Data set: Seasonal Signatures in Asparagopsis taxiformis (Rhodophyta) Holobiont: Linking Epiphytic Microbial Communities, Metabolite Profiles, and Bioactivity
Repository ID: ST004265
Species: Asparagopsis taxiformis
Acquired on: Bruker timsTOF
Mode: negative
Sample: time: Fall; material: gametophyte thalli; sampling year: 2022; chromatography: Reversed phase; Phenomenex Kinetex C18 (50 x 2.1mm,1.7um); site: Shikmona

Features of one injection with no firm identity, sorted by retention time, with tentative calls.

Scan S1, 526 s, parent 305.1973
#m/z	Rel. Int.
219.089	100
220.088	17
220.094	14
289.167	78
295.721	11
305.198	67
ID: Ion formula probably C15H29O6-. This scan alone may not settle the call.

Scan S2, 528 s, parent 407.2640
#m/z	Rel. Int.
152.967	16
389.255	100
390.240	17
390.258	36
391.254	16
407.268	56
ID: Ion formula probably C20H39O8-. This scan alone may not settle the call.
Fragment ions: 152.967: C2HO8-; 389.255: C20H37O7- (loss of H2O); 407.268: C20H39O8- precursor

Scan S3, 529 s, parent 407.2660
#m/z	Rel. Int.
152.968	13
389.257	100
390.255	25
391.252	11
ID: Ion formula probably C20H39O8-. This scan alone may not settle the call.

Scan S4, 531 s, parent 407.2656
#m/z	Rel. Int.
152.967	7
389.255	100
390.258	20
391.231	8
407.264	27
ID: Ion formula probably C20H39O8-. This scan alone may not settle the call.
Fragment ions: 152.967: C2HO8-; 389.255: C20H37O7- (loss of H2O); 407.264: C20H39O8- precursor

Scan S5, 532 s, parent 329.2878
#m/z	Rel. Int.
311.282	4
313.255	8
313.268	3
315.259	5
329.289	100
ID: Ion formula probably C20H41OS-. This scan alone may not settle the call.

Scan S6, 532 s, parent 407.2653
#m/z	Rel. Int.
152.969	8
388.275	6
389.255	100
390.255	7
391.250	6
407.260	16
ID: Ion formula probably C20H39O8-. This scan alone may not settle the call.
Fragment ions: 389.255: C20H37O7- (loss of H2O)

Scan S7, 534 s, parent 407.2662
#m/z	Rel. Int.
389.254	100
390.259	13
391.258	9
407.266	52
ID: Ion formula probably C20H39O8-. This scan alone may not settle the call.
Fragment ions: 389.254: C20H37O7- (loss of H2O); 407.266: C20H39O8- precursor

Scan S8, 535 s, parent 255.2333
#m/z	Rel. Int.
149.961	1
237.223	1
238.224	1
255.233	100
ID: C16H31O2-; most likely C16H32O2 as [M-H]-. No structure assigned.
Fragment ions: 237.223: C16H29O- (loss of H2O); 255.233: C16H31O2- precursor

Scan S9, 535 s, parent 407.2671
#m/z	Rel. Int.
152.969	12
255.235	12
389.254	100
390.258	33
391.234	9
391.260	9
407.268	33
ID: Ion formula probably C20H39O8-. This scan alone may not settle the call.
Fragment ions: 152.969: C2HO8-; 389.254: C20H37O7- (loss of H2O); 391.234: C19H35O8- (loss of CH4); 407.268: C20H39O8- precursor

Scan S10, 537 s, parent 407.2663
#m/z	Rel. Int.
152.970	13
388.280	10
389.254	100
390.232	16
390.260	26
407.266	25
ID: Ion formula probably C20H39O8-. This scan alone may not settle the call.
Fragment ions: 389.254: C20H37O7- (loss of H2O); 407.266: C20H39O8- precursor

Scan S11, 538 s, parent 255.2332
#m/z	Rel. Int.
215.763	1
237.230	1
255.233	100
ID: The ion is C16H31O2-. This scan alone may not settle the call.

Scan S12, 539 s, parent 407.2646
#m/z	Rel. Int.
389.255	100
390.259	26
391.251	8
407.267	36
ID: Ion formula probably C20H39O8-. This scan alone may not settle the call.
Fragment ions: 389.255: C20H37O7- (loss of H2O); 407.267: C20H39O8- precursor

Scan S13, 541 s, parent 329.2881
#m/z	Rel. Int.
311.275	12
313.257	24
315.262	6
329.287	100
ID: Ion formula probably C20H41OS-. This scan alone may not settle the call.
Fragment ions: 313.257: C19H37OS- (loss of CH4); 329.287: C20H41OS- precursor

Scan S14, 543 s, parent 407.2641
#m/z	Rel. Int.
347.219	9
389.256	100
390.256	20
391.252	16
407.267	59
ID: The ion is C20H39O8-. This scan alone may not settle the call.
Fragment ions: 389.256: C20H37O7- (loss of H2O); 407.267: C20H39O8- precursor

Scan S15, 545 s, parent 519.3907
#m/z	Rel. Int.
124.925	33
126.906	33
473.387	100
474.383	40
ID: The ion is C28H55O8-. This scan alone may not settle the call. Much of the strong signal is not assigned to this ion.

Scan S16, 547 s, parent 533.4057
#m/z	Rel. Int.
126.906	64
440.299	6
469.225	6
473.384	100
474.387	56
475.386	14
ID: Ion formula probably C29H57O8-. This ion alone may not settle the call. Much of the strong signal is not assigned to this ion.
